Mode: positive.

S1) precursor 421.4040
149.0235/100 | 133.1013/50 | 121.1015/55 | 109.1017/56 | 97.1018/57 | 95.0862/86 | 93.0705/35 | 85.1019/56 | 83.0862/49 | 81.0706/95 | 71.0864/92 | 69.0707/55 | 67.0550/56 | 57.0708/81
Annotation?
By mass alone: 121.1015 C9H13+, 109.1017 C8H13+, 97.1018 C7H13+, 95.0862 C7H11+, 93.0705 C7H9+, 85.1019 C6H13+, 83.0862 C6H11+, 81.0706 C6H9+, 71.0864 C5H11+, 69.0707 C5H9+, 67.0550 C5H7+. tR 3704 s.

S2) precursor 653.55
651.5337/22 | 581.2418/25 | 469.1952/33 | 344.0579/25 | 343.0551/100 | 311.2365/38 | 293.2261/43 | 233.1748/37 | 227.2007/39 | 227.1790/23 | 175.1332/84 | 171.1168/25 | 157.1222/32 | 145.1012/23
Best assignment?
By mass alone: 145.1012 C11H13+. tR 3706 s.

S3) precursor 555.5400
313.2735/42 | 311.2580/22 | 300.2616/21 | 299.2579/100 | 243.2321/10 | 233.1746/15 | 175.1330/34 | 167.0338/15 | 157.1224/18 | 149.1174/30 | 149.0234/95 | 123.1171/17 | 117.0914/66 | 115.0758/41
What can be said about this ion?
By mass alone: 149.1174 C7H17O3+, 123.1171 C9H15+, 117.0914 C6H13O2+, 115.0758 C6H11O2+. tR 3700 s.

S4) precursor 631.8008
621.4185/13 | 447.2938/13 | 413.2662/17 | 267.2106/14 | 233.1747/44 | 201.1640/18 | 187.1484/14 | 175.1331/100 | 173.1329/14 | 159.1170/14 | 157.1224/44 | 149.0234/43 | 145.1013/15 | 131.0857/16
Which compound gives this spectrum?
By mass alone: 173.1329 C13H17+, 159.1170 C12H15+, 145.1013 C11H13+, 131.0857 C10H11+. tR 3702 s.

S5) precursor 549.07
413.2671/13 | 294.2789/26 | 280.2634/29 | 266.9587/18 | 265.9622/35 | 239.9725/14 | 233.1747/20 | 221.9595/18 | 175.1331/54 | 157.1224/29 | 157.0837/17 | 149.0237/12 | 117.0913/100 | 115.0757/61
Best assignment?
By mass alone: 117.0913 C6H13O2+, 115.0757 C6H11O2+. tR 3700 s.

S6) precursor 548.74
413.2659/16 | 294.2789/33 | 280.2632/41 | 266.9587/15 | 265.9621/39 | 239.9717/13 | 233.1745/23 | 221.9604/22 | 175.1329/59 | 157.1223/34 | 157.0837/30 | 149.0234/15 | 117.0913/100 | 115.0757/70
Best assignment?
By mass alone: 117.0913 C6H13O2+, 115.0757 C6H11O2+. tR 3700 s.

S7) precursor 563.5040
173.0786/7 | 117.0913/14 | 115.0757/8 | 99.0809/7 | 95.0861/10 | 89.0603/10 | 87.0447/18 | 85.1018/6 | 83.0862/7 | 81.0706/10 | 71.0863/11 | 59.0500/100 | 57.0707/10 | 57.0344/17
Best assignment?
By mass alone: 117.0913 C6H13O2+, 115.0757 C6H11O2+, 99.0809 C6H11O+, 95.0861 C7H11+, 89.0603 C4H9O2+, 87.0447 C4H7O2+, 85.1018 C6H13+, 83.0862 C6H11+, 81.0706 C6H9+, 71.0863 C5H11+, 59.0500 C3H7O+, 57.0707 C4H9+. tR 3701 s.

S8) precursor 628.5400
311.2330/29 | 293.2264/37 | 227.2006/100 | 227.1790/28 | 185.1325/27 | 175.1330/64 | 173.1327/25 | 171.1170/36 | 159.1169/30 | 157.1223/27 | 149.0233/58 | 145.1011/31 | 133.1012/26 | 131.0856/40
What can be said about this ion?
By mass alone: 173.1327 C13H17+, 171.1170 C13H15+, 131.0856 C10H11+. tR 3706 s.

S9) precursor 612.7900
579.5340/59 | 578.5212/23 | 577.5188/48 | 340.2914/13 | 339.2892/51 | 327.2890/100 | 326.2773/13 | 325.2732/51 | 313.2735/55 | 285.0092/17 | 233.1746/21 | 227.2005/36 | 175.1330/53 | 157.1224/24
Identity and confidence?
Unassigned. tR 3700 s.

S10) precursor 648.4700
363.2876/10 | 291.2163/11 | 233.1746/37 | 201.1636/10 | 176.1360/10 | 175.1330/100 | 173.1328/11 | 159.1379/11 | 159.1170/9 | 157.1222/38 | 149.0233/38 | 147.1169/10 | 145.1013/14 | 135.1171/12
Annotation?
By mass alone: 173.1328 C13H17+, 159.1170 C12H15+, 147.1169 C11H15+, 145.1013 C11H13+, 135.1171 C10H15+. tR 3701 s.

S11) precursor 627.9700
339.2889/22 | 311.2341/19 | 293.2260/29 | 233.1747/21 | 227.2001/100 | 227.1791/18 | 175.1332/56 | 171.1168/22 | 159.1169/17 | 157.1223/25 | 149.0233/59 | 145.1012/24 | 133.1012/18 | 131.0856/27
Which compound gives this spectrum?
By mass alone: 159.1169 C12H15+, 145.1012 C11H13+, 131.0856 C10H11+. tR 3702 s.

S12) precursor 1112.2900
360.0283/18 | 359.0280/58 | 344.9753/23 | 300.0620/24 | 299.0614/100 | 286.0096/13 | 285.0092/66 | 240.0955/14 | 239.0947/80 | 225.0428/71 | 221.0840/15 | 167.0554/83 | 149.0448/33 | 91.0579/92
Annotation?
Reads as siloxane background ion. Confidence 0.95. tR 3705 s.

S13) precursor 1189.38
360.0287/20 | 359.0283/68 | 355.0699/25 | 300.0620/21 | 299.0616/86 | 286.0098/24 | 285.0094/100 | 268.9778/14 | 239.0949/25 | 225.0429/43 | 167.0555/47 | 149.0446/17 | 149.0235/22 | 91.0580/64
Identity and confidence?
Reads as siloxane background ion. Confidence 0.95. tR 3702 s.

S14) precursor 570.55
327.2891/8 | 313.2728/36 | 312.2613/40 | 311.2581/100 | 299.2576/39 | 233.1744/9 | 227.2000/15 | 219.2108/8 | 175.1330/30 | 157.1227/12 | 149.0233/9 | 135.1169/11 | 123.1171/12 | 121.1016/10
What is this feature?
By mass alone: 157.1227 C9H17O2+, 135.1169 C10H15+, 123.1171 C9H15+, 121.1016 C9H13+. tR 3704 s.

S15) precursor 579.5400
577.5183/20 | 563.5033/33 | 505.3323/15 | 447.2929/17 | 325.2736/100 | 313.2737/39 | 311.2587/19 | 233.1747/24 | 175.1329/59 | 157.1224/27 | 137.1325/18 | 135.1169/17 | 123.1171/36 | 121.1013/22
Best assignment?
By mass alone: 137.1325 C10H17+, 135.1169 C10H15+, 123.1171 C9H15+, 121.1013 C9H13+. tR 3699 s.

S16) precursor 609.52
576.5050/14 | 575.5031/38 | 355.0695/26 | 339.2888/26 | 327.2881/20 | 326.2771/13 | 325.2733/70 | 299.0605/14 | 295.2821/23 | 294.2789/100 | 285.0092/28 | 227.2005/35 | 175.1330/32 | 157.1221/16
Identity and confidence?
Unknown. tR 3701 s.

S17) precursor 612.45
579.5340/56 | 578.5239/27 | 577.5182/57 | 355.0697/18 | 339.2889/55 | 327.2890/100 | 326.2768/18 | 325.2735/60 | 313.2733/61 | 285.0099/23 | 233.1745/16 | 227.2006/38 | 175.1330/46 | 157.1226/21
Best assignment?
Not annotated. tR 3700 s.

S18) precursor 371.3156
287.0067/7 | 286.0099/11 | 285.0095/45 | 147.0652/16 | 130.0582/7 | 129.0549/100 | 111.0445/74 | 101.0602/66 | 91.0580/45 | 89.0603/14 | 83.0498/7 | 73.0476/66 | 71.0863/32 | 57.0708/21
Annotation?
By mass alone: 129.0549 C6H9O3+, 111.0445 C6H7O2+, 101.0602 C5H9O2+, 89.0603 C4H9O2+, 83.0498 C5H7O+, 71.0863 C5H11+. tR 3705 s.

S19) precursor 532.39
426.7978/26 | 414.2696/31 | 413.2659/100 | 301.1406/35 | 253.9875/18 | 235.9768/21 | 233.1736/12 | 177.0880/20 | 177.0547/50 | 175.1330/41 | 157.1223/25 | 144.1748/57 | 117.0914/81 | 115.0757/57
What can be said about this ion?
By mass alone: 144.1748 C9H22N+, 117.0914 C6H13O2+, 115.0757 C6H11O2+. tR 3707 s.

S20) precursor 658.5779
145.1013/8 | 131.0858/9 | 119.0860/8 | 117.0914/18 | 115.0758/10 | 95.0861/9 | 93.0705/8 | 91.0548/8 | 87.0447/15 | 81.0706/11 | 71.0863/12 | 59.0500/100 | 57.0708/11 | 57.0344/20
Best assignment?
By mass alone: 145.1013 C11H13+, 131.0858 C10H11+, 119.0860 C9H11+, 117.0914 C6H13O2+, 115.0758 C6H11O2+, 95.0861 C7H11+, 93.0705 C7H9+, 91.0548 C7H7+, 87.0447 C4H7O2+, 81.0706 C6H9+, 71.0863 C5H11+, 59.0500 C3H7O+. tR 3705 s.

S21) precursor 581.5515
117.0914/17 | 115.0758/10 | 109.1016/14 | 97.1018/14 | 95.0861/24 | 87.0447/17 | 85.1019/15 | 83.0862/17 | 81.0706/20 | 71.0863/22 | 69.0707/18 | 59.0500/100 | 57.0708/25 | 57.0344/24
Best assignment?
By mass alone: 117.0914 C6H13O2+, 115.0758 C6H11O2+, 109.1016 C8H13+, 97.1018 C7H13+, 95.0861 C7H11+, 87.0447 C4H7O2+, 85.1019 C6H13+, 83.0862 C6H11+, 81.0706 C6H9+, 71.0863 C5H11+, 69.0707 C5H9+. tR 3704 s.

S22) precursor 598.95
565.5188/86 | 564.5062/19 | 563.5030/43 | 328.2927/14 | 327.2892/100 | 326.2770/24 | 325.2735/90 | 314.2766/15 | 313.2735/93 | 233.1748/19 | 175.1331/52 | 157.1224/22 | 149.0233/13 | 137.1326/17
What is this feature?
By mass alone: 137.1326 C10H17+. tR 3703 s.

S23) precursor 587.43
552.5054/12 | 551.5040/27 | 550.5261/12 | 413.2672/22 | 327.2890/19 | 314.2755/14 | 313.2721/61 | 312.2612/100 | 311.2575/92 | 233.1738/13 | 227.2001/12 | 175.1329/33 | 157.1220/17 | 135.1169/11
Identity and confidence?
By mass alone: 135.1169 C10H15+. tR 3699 s.

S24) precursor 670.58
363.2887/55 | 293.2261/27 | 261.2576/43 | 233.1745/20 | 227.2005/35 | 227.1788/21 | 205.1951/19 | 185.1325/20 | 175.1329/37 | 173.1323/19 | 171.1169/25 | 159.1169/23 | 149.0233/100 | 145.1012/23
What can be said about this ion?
By mass alone: 145.1012 C11H13+. tR 3701 s.

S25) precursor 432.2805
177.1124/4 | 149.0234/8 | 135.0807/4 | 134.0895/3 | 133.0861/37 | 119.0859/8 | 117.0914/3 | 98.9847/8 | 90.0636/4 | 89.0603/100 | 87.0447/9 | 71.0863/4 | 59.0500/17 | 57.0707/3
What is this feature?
By mass alone: 119.0859 C9H11+, 89.0603 C4H9O2+, 87.0447 C4H7O2+, 59.0500 C3H7O+. Possible markers: 89.0603 (polyethylene glycol unit). tR 3706 s.

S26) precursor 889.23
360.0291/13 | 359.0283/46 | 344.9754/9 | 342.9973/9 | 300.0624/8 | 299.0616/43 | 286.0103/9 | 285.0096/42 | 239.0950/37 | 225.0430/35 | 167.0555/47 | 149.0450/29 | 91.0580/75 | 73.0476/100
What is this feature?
Reads as siloxane background ion. Confidence 0.95. tR 3704 s.

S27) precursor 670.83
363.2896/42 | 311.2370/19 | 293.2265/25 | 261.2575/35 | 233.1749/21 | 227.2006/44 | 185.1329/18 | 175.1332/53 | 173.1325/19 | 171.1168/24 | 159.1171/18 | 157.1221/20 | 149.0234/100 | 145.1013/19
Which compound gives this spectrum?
By mass alone: 159.1171 C12H15+, 145.1013 C11H13+. tR 3703 s.

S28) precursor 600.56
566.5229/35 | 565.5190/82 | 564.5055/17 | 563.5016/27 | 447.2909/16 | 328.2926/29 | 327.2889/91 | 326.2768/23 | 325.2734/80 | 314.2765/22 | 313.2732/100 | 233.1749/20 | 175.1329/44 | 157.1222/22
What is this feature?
No confident match or formula. tR 3705 s.

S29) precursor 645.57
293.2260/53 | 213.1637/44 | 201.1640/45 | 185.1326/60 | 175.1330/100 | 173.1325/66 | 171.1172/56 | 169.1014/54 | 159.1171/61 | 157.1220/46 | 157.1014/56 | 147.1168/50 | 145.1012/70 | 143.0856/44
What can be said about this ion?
By mass alone: 171.1172 C13H15+, 169.1014 C13H13+, 159.1171 C12H15+, 157.1014 C12H13+, 143.0856 C11H11+. tR 3702 s.

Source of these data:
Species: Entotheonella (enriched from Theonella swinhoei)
MS platform: Q Exactive
Study design: Extracts of the marine sponge Theonella swinhoei (yellow chemotype) were compared with extracts of Entotheonella-enriched cell fractions obtained by differential centrifugation. The aim was to show which sponge natural products are associated with the Entotheonella symbiont.
Title: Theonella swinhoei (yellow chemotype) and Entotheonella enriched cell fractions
